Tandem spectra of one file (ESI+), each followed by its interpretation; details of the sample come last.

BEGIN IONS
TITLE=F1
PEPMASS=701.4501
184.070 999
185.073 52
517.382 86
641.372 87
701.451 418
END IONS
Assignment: Ion formula probably C35H68NNaO9P+. The selected precursor is its M+1 isotope peak. Confidence 0.65. tR 483 s.

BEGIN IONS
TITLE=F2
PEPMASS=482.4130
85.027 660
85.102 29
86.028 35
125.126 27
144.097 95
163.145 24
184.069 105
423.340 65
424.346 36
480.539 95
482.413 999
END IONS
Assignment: Ion formula probably C29H56NO4+. This scan alone may not settle the call. Confidence 0.85. tR 493 s.

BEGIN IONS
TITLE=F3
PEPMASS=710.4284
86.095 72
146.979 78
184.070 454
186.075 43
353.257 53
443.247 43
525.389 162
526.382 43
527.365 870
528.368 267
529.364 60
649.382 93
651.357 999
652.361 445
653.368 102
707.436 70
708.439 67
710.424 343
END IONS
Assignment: Precursor loses C3H9N to 651.357. By mass alone: 86.095 C5H12N+. tR 474 s.

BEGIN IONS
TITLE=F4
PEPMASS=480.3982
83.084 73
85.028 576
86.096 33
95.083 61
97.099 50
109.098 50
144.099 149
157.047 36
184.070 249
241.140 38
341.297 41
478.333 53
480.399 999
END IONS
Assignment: By mass alone: 97.099 C7H13+, 86.096 C5H12N+, 85.028 C4H5O2+, 83.084 C6H11+. tR 463 s.

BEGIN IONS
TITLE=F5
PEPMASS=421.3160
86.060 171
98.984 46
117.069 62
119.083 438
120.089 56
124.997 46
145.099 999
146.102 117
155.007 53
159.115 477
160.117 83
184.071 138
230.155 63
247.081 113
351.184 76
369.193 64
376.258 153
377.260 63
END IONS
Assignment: Precursor loses C2H7N to 376.258. By mass alone: 117.069 C9H9+, 86.060 C4H8NO+. tR 451 s.

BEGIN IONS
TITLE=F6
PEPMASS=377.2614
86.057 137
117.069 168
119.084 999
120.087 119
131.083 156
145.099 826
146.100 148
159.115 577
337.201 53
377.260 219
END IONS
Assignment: Ion formula probably C26H34NO+. The selected precursor is its M+1 isotope peak. Confidence 0.62. tR 454 s.

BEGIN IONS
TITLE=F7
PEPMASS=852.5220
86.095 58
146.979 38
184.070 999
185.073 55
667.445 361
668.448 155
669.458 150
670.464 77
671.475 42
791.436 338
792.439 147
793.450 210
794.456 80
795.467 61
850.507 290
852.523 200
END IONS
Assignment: Precursor loses C3H9N to 793.450. By mass alone: 86.095 C5H12N+. tR 497 s.

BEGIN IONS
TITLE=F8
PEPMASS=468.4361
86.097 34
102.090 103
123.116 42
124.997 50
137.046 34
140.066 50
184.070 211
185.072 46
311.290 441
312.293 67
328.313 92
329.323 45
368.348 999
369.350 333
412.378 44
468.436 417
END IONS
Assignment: [M+H]+ of C29H57NO3; a weak lead is CCCCCCCCCCCCCCCCCC(=O)OCCN1C(C)(C)CC(O)CC1(C)C or something close to it. Likely class: Fatty Acyls. Confidence 0.61. tR 470 s.
Structure candidates for C29H57NO3 [M+H]+, most likely first: 0.61 CCCCCCCCCCCCCCCCCC(=O)OCCN1C(C)(C)CC(O)CC1(C)C | 0.39 something else

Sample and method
Source: Mus musculus
Acquired on: impact
Preparation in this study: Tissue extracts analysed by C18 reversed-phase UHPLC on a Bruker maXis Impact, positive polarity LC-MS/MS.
Treatment: Candida colonization
Method: C18 RP-UHPLC positive maXis Impact
Material: uterus
Repository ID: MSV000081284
